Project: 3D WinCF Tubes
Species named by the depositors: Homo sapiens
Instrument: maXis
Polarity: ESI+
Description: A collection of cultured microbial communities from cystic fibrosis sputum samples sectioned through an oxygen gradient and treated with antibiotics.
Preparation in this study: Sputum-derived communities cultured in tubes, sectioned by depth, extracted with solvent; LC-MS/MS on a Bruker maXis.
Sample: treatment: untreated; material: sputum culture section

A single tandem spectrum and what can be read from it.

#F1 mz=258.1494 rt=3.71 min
strong (>30%): 159.0667 258.1507 [precursor] 172.0755 [C11H10NO+ (loss of C5H10O)]
medium (5-30%): 242.1498 224.1045 [C15H14NO+ (loss of CH6O)] 126.0048 158.0595 [C10H8NO+] 91.0574 147.0251 185.0905 56.9947 112.0210 160.9717 134.0555 200.1069 [C13H14NO+ (loss of C3H6O)] 123.0457 156.0815 [C11H10N+] 214.1328 168.9238 173.0783 184.0799 132.0103
What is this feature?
Likely formula C16H19NO2 ([M+H]+, ion C16H20NO2+). Class: Quinolines and derivatives.
